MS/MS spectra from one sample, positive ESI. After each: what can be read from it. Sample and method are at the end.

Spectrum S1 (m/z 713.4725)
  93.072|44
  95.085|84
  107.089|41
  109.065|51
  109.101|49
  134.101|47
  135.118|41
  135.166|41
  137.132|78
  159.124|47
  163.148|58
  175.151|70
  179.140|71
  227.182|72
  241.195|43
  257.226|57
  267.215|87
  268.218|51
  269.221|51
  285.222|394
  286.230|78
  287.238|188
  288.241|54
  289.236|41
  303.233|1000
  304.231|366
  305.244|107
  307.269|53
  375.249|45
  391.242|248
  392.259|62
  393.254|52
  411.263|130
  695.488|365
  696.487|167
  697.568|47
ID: Best ion formula, uncertain: C39H70O9P+. RT = 1338 s.
Peaks: 393.254: C23H38O3P+; 375.249: C23H35O4+; 305.244: C20H33O2+; 303.233: C20H31O2+; 289.236: C16H33O4+; 287.238: C20H31O+; 285.222: C20H29O+; 257.226: C19H29+; 241.195: C18H25+; 163.148: C12H19+; 137.132: C10H17+; 135.118: C10H15+; 109.101: C8H13+; 109.065: C7H9O+; 95.085: C7H11+

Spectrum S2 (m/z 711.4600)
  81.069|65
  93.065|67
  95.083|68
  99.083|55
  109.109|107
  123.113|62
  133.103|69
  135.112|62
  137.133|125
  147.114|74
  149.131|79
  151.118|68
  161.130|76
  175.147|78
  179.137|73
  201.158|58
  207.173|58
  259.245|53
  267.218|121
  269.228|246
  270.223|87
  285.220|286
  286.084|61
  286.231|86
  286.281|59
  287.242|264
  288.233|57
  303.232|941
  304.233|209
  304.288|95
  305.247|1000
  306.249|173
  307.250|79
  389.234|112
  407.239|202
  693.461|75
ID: Tentatively the lipid PA 36:5;O (C39H67O9P, [M+H]+). RT = 1263 s.
Peaks: 305.247: C20H33O2+; 303.232: C20H31O2+; 285.220: C20H29O+; 269.228: C20H29+; 207.173: C14H23O+; 175.147: C13H19+; 149.131: C11H17+; 137.133: C10H17+; 81.069: C6H9+

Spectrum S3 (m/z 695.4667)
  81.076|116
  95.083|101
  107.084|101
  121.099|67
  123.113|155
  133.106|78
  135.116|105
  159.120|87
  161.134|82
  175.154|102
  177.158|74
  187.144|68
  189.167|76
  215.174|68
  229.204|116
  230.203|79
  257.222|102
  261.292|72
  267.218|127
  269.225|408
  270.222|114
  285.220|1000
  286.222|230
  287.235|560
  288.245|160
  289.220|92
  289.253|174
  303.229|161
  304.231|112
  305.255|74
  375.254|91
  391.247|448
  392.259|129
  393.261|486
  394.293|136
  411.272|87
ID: Tentatively the lipid PA 36:4;O (C39H69O9P, [M+H-H2O]+). RT = 1340 s.
Peaks: 393.261: C23H37O5+; 391.247: C23H35O5+; 375.254: C23H35O4+; 303.229: C20H31O2+; 289.253: C20H33O+; 287.235: C20H31O+; 285.220: C20H29O+; 269.225: C20H29+; 161.134: C12H17+; 135.116: C10H15+; 107.084: C8H11+

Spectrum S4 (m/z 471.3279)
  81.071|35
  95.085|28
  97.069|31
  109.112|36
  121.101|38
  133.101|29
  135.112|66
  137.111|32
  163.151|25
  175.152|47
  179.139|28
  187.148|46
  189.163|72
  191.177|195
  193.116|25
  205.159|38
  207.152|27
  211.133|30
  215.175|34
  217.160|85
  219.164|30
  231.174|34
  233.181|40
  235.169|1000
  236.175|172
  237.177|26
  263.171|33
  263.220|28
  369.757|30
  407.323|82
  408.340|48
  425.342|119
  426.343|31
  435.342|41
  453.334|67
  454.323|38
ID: Best ion formula, uncertain: C26H47O7+. RT = 1025 s.
Peaks: 235.169: C15H23O2+; 217.160: C15H21O+; 191.177: C14H23+; 189.163: C14H21+; 187.148: C14H19+

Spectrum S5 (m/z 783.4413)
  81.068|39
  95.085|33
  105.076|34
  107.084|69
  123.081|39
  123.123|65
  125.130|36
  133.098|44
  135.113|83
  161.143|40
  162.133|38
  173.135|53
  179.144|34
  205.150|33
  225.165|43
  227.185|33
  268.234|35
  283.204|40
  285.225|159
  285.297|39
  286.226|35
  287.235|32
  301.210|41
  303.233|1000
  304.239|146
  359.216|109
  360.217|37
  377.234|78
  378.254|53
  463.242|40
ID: Best ion formula, uncertain: C41H67O14+. A better scan would help confirm this. RT = 1090 s.
Peaks: 377.234: C22H33O5+; 303.233: C20H31O2+; 225.165: C17H21+; 107.084: C8H11+

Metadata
Organism or sample type: Eremophila platycalyx
Instrument: micrOTOF-Q II
Setting: eremean
Phylogenetic clade: h11
Material: leaf extract
Data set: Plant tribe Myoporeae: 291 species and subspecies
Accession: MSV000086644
